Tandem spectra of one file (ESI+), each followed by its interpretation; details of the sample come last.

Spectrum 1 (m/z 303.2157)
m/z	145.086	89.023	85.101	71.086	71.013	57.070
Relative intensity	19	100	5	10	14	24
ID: Tentatively dibutyl 2-butoxybutanedioate, CCCCOC(=O)CC(OCCCC)C(=O)OCCCC (C16H30O5, [M+H]+). RT 7.3 min.
Peak assignments: 145.086 = C7H13O3+; 89.023 = C3H5O3+; 85.101 = C6H13+; 71.086 = C5H11+; 71.013 = C3H3O2+; 57.070 = C4H9+
Ranked candidates for C16H30O5 [M+H]+: 0.59 dibutyl 2-butoxybutanedioate, CCCCOC(=O)CC(OCCCC)C(=O)OCCCC; 0.09 bis(2-methylpropyl) 2-(2-methylpropoxy)butanedioate, CC(C)COC(=O)CC(OCC(C)C)C(=O)OCC(C)C; 0.32 not listed

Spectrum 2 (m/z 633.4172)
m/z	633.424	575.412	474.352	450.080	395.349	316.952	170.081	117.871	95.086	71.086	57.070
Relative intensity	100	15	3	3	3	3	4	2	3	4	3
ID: Low-mass fragments fit 95.086 C7H11+, 71.086 C5H11+, 57.070 C4H9+. No confident formula. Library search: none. RT 7.3 min.

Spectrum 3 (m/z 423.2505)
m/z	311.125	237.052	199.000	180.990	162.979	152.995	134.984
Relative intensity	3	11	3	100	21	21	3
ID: Tentatively dibutyl 2-dibutoxyphosphorylbutanedioate, CCCCOC(=O)CC(C(=O)OCCCC)P(=O)(OCCCC)OCCCC (C20H39O7P, [M+H]+). Likely class: Organic phosphonic acids and derivatives. RT 7.3 min.
Peak assignments: 237.052 = C8H14O6P+; 180.990 = C4H6O6P+; 162.979 = C4H4O5P+; 152.995 = C3H6O5P+
Ranked candidates for C20H39O7P [M+H]+: 0.63 dibutyl 2-dibutoxyphosphorylbutanedioate, CCCCOC(=O)CC(C(=O)OCCCC)P(=O)(OCCCC)OCCCC; 0.37 not listed

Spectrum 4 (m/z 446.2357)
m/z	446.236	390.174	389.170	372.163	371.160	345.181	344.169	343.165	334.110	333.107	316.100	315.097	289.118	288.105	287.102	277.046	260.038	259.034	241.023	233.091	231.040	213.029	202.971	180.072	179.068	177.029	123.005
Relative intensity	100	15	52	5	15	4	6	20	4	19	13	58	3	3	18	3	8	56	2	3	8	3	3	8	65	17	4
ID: C20H39NaO7P+; most likely C20H39O7P as [M+Na]+. No structure assigned. What was isolated is the M+1 isotope of that ion. RT 7.3 min.

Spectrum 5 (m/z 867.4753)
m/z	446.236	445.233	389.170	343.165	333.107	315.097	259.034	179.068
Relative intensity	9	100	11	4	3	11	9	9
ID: Tentative composition C40H78NaO14P2+. RT 7.3 min.
Peak assignments: 445.233 = C20H39NaO7P+; 389.170 = C16H31NaO7P+; 315.097 = C12H21NaO6P+; 259.034 = C8H13NaO6P+; 179.068 = C8H12NaO3+

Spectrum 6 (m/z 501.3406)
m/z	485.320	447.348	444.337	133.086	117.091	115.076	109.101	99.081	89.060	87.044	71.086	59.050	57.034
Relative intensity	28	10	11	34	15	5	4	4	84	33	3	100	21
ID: Tentatively CCCCCCCCCCCCCOCCOCCOCCOCCOCCOCC(=O)O or a related isomer (C25H50O8, [M+Na]+). Likely class: Carboxylic acids and derivatives. A better scan would help confirm this. RT 7.3 min.
Peak assignments: 133.086 = C6H13O3+; 117.091 = C6H13O2+; 115.076 = C6H11O2+; 99.081 = C6H11O+; 89.060 = C4H9O2+; 87.044 = C4H7O2+; 59.050 = C3H7O+; 57.034 = C3H5O+
Ranked candidates for C25H50O8 [M+Na]+: 0.63 CCCCCCCCCCCCCOCCOCCOCCOCCOCCOCC(=O)O; 0.37 not listed

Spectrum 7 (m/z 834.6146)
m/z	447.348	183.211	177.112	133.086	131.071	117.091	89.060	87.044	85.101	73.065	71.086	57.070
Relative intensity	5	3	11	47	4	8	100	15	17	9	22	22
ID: C41H88NO15+; most likely C41H84O15 as [M+NH4]+. No structure assigned. Likely class: Organooxygen compounds. RT 7.3 min.
Peak assignments: 447.348 = C28H47O4+; 177.112 = C8H17O4+; 133.086 = C6H13O3+; 117.091 = C6H13O2+; 89.060 = C4H9O2+; 87.044 = C4H7O2+; 85.101 = C6H13+; 73.065 = C4H9O+; 71.086 = C5H11+; 57.070 = C4H9+
Ranked candidates for C41H84O15 [M+NH4]+: 0.28 CCCCCCCCCCCCCOCCOCCOCCOCCOCCOCCOCCOCCOCCOCCOCCOCCOCCOCCO; 0.06 CC(C)CCCCCCCCCCOCCOCCOCCOCCOCCOCCOCCOCCOCCOCCOCCOCCOCCOCCO; 0.66 not listed

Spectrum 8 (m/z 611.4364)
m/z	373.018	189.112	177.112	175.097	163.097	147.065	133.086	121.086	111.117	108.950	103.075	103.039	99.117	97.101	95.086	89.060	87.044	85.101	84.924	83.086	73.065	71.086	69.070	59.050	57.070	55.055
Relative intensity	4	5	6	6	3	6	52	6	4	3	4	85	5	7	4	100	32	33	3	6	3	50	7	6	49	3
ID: Tentatively CCCCCCCCCCCCCOCCOCCOCCOCCOCCOCCOCCOCCOCC(=O)O or a related isomer (C31H62O11, [M+H]+). RT 7.3 min.
Peak assignments: 189.112 = C9H17O4+; 177.112 = C8H17O4+; 175.097 = C8H15O4+; 147.065 = C6H11O4+; 133.086 = C6H13O3+; 121.086 = C5H13O3+; 111.117 = C8H15+; 103.075 = C5H11O2+; 103.039 = C4H7O3+; 99.117 = C7H15+; 97.101 = C7H13+; 89.060 = C4H9O2+; 87.044 = C4H7O2+; 85.101 = C6H13+; 83.086 = C6H11+; 71.086 = C5H11+; 69.070 = C5H9+; 59.050 = C3H7O+; 57.070 = C4H9+
Ranked candidates for C31H62O11 [M+H]+: 0.53 CCCCCCCCCCCCCOCCOCCOCCOCCOCCOCCOCCOCCOCC(=O)O; 0.47 not listed

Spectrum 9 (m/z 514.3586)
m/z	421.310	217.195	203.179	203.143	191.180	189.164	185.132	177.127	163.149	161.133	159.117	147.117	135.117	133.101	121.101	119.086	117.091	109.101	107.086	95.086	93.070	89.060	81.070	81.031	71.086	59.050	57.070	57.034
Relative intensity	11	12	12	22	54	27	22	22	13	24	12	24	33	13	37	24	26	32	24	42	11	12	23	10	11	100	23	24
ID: Low-mass fragments fit 163.149 C12H19+, 161.133 C12H17+, 159.117 C12H15+, 147.117 C11H15+, 135.117 C10H15+, 133.101 C10H13+, 121.101 C9H13+, 119.086 C9H11+, 117.091 C6H13O2+, 109.101 C8H13+, 107.086 C8H11+, 95.086 C7H11+, 93.070 C7H9+, 89.060 C4H9O2+, 81.070 C6H9+, 71.086 C5H11+, 59.050 C3H7O+, 57.070 C4H9+, 57.034 C3H5O+. Formula candidates: C24H52NO10+ (100% of fragment height). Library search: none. RT 7.4 min.

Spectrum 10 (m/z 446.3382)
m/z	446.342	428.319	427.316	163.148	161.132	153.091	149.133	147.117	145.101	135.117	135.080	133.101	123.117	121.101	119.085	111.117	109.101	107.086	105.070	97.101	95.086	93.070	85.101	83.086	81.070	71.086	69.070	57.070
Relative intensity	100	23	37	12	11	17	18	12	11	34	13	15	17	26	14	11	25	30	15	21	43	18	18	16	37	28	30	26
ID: Low-mass fragments fit 163.148 C12H19+, 161.132 C12H17+, 149.133 C11H17+, 147.117 C11H15+, 145.101 C11H13+, 135.117 C10H15+, 133.101 C10H13+, 123.117 C9H15+, 121.101 C9H13+, 119.085 C9H11+, 111.117 C8H15+, 109.101 C8H13+, 107.086 C8H11+, 105.070 C8H9+, 97.101 C7H13+, 95.086 C7H11+, 93.070 C7H9+, 85.101 C6H13+, 83.086 C6H11+, 81.070 C6H9+, 71.086 C5H11+, 69.070 C5H9+, 57.070 C4H9+. No confident formula. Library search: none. RT 7.4 min.

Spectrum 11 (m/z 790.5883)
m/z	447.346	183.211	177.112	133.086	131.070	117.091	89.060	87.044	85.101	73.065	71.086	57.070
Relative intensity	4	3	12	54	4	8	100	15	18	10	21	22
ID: C39H84NO14+; most likely C39H80O14 as [M+NH4]+. No structure assigned. Likely class: Organooxygen compounds. RT 7.4 min.
Peak assignments: 177.112 = C8H17O4+; 133.086 = C6H13O3+; 117.091 = C6H13O2+; 89.060 = C4H9O2+; 87.044 = C4H7O2+; 85.101 = C6H13+; 73.065 = C4H9O+; 71.086 = C5H11+; 57.070 = C4H9+
Ranked candidates for C39H80O14 [M+NH4]+: 0.26 CCCCCCCCCCCCCOCCOCCOCCOCCOCCOCCOCCOCCOCCOCCOCCOCCOCCO; 0.05 CC(C)CCCCCCCCCCOCCOCCOCCOCCOCCOCCOCCOCCOCCOCCOCCOCCOCCO; 0.69 not listed

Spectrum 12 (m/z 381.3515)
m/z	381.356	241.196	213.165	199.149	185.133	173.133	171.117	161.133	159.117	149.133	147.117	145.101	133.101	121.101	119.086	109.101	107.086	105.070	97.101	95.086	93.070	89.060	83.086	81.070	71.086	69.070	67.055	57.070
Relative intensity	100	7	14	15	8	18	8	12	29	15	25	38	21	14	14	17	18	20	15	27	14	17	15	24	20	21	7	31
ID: Formula candidates: C28H45+ (95% of fragment height). If C28H45+: fragment formulas: 241.196 C18H25+, 213.165 C16H21+, 199.149 C15H19+, 185.133 C14H17+, 173.133 C13H17+, 171.117 C13H15+, 161.133 C12H17+, 159.117 C12H15+, 149.133 C11H17+, 147.117 C11H15+, 145.101 C11H13+, 133.101 C10H13+, 121.101 C9H13+, 119.086 C9H11+, 109.101 C8H13+, 107.086 C8H11+, 105.070 C8H9+, 97.101 C7H13+, 95.086 C7H11+, 93.070 C7H9+, 83.086 C6H11+, 81.070 C6H9+, 71.086 C5H11+, 69.070 C5H9+, 67.055 C5H7+, 57.070 C4H9+. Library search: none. RT 7.4 min.

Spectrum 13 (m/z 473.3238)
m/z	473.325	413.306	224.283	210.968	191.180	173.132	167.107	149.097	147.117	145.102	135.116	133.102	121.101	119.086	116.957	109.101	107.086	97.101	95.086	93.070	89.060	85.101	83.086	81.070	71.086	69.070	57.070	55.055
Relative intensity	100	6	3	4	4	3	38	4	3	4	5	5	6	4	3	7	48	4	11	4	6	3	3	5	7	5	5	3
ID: Tentative composition C27H46NaO5+. RT 7.4 min.
Peak assignments: 473.325 = precursor; 413.306 = C27H41O3+ (loss of H5NaO2); 191.180 = C14H23+; 173.132 = C13H17+; 167.107 = C10H15O2+; 149.097 = C10H13O+; 147.117 = C11H15+; 145.102 = C11H13+; 135.116 = C10H15+; 133.102 = C10H13+; 121.101 = C9H13+; 119.086 = C9H11+; 109.101 = C8H13+; 107.086 = C8H11+; 97.101 = C7H13+; 95.086 = C7H11+; 93.070 = C7H9+; 85.101 = C6H13+; 83.086 = C6H11+; 81.070 = C6H9+; 71.086 = C5H11+; 69.070 = C5H9+; 57.070 = C4H9+; 55.055 = C4H7+

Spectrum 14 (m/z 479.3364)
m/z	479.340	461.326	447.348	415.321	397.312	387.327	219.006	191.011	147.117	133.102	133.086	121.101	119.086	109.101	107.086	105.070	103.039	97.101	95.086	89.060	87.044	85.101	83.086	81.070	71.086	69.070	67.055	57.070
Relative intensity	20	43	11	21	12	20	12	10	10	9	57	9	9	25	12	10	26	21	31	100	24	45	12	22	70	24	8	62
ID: Ion formula C28H47O6+; adduct and structure open. A better scan would help confirm this. RT 7.4 min.
Peak assignments: 479.340 = precursor; 461.326 = C28H45O5+ (loss of H2O); 415.321 = C27H43O3+ (loss of CH2O2 + H2O); 397.312 = C27H41O2+ (loss of CH6O4); 387.327 = C26H43O2+ (loss of C2H4O4); 147.117 = C11H15+; 133.102 = C10H13+; 121.101 = C9H13+; 119.086 = C9H11+; 109.101 = C8H13+; 107.086 = C8H11+; 105.070 = C8H9+; 103.039 = C4H7O3+; 97.101 = C7H13+; 95.086 = C7H11+; 87.044 = C4H7O2+; 85.101 = C6H13+; 83.086 = C6H11+; 81.070 = C6H9+; 71.086 = C5H11+; 69.070 = C5H9+; 67.055 = C5H7+; 57.070 = C4H9+

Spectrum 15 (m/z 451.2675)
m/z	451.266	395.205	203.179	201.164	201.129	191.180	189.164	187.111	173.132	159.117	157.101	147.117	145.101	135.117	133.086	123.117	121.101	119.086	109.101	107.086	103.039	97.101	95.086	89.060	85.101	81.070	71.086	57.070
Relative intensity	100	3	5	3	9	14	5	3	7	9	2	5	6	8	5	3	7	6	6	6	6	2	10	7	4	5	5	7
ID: Neutral losses: C4H8 to 395.205. Low-mass fragments fit 173.132 C13H17+, 159.117 C12H15+, 157.101 C12H13+, 147.117 C11H15+, 145.101 C11H13+, 135.117 C10H15+, 123.117 C9H15+, 121.101 C9H13+, 119.086 C9H11+, 109.101 C8H13+, 107.086 C8H11+, 103.039 C4H7O3+, 97.101 C7H13+, 95.086 C7H11+, 89.060 C4H9O2+, 85.101 C6H13+, 81.070 C6H9+, 71.086 C5H11+, 57.070 C4H9+. Formula candidates: C25H39O7+ (100% of fragment height). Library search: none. RT 7.4 min.

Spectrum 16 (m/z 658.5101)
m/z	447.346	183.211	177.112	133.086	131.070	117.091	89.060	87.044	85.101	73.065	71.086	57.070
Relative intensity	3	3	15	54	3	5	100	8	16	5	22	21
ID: Tentatively C13-Alcohol-10-ethoxylate, CCCCCCCCCCCCCOCCOCCOCCOCCOCCOCCOCCOCCOCCOCCO or a related isomer (C33H68O11, [M+NH4]+). Likely class: Organooxygen compounds. RT 7.5 min.
Peak assignments: 177.112 = C8H17O4+; 133.086 = C6H13O3+; 117.091 = C6H13O2+; 89.060 = C4H9O2+; 87.044 = C4H7O2+; 85.101 = C6H13+; 73.065 = C4H9O+; 71.086 = C5H11+; 57.070 = C4H9+
Ranked candidates for C33H68O11 [M+NH4]+: 0.38 C13-Alcohol-10-ethoxylate, CCCCCCCCCCCCCOCCOCCOCCOCCOCCOCCOCCOCCOCCOCCO; 0.04 CC(C)CCCCCCCCCCOCCOCCOCCOCCOCCOCCOCCOCCOCCOCCO; 0.58 not listed

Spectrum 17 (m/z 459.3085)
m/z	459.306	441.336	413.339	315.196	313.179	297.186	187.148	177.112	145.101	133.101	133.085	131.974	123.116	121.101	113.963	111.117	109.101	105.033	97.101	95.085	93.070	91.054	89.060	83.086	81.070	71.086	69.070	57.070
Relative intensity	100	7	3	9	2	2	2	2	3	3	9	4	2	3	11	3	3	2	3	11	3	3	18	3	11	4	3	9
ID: Low-mass fragments fit 145.101 C11H13+, 133.101 C10H13+, 123.116 C9H15+, 121.101 C9H13+, 111.117 C8H15+, 109.101 C8H13+, 97.101 C7H13+, 95.085 C7H11+, 93.070 C7H9+, 91.054 C7H7+, 89.060 C4H9O2+, 83.086 C6H11+, 81.070 C6H9+, 71.086 C5H11+, 69.070 C5H9+, 57.070 C4H9+. No confident formula. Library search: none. RT 7.5 min.

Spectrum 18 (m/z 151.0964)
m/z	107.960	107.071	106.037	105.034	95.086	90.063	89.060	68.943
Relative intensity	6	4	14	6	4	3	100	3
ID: Likely Triethylene glycol, OCCOCCOCCO (C6H14O4, [M+H]+). Likely class: Organooxygen compounds. RT 7.5 min.
Peak assignments: 89.060 = C4H9O2+ (piece *CCOCCO)
Ranked candidates for C6H14O4 [M+H]+: 0.80 Triethylene glycol, OCCOCCOCCO; 0.20 not listed

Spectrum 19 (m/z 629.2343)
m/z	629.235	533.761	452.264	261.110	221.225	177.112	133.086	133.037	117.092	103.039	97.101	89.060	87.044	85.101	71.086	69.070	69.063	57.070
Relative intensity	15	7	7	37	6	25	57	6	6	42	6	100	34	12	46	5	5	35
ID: Low-mass fragments fit 117.092 C6H13O2+, 103.039 C4H7O3+, 97.101 C7H13+, 89.060 C4H9O2+, 87.044 C4H7O2+, 85.101 C6H13+, 71.086 C5H11+, 57.070 C4H9+. Formula candidates: C34H38NaO10+ (87% of fragment height). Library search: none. RT 7.5 min.

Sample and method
Species: Homo sapiens
Mass spectrometer: Q Exactive
Preparation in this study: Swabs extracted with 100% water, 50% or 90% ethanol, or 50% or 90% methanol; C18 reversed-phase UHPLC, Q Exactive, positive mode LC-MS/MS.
Extract: 50% ethanol
Swab type: S3
Material: feces
Method: C18 RP-UHPLC Q Exactive positive
Title: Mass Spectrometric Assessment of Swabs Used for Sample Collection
Tags: Swab, metabolomics, GNPS, feces
